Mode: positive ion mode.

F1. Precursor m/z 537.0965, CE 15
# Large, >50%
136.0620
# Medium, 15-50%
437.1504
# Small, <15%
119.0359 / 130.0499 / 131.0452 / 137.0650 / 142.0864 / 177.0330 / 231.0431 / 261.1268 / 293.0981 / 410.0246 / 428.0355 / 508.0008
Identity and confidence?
Not annotated. RT = 735 s

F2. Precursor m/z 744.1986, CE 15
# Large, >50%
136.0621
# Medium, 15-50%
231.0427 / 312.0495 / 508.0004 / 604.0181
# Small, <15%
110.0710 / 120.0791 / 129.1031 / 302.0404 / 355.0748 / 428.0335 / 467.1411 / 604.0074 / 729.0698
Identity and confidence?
Low-mass fragments fit 129.1031 C6H13N2O+, 110.0710 C5H8N3+. The spectrum may be mixed. RT = 763 s

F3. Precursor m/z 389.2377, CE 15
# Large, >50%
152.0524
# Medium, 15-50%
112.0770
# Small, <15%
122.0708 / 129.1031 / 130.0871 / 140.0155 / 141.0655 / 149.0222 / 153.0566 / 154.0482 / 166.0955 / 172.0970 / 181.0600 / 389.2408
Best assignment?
Low-mass fragments fit 141.0655 C6H9N2O2+, 130.0871 C6H12NO2+, 129.1031 C6H13N2O+, 122.0708 C6H8N3+. RT = 763 s

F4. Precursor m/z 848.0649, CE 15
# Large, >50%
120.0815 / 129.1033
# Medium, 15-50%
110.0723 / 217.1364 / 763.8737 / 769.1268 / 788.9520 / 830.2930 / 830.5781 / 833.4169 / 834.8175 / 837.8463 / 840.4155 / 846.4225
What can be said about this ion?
Low-mass fragments fit 120.0815 C8H10N+. Often a marker: 120.0815 (phenylalanine immonium); isomers are possible. The spectrum may be mixed. RT = 769 s

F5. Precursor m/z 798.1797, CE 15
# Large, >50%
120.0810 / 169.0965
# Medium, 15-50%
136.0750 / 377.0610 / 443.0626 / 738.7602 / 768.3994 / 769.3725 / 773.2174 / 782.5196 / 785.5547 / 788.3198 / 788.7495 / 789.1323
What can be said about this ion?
Low-mass fragments fit 120.0810 C8H10N+. Often a marker: 120.0810 (phenylalanine immonium); isomers are possible. The spectrum may be mixed. RT = 770 s

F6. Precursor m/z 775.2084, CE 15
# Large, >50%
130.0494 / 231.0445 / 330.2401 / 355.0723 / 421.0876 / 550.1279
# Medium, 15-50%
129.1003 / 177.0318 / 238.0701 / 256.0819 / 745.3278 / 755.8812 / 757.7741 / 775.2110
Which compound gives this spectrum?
Low-mass fragments fit 130.0494 C5H8NO3+. The spectrum may be mixed. RT = 797 s

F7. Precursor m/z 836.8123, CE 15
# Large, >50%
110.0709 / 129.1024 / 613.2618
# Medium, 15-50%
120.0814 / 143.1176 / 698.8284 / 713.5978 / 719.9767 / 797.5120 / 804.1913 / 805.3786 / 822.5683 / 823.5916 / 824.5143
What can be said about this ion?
Low-mass fragments fit 129.1024 C6H13N2O+, 120.0814 C8H10N+, 110.0709 C5H8N3+. Often a marker: 120.0814 (phenylalanine immonium), 110.0709 (histidine immonium); isomers are possible. The spectrum may be mixed. RT = 801 s

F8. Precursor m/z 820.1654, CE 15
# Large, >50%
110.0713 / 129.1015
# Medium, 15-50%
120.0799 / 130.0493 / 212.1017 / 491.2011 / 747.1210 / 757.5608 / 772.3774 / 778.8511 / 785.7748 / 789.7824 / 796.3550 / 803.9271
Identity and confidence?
Low-mass fragments fit 130.0493 C5H8NO3+, 120.0799 C8H10N+. Often a marker: 120.0799 (phenylalanine immonium); isomers are possible. The spectrum may be mixed. RT = 806 s

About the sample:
Acquired on: Waters SYNAPT G2-S
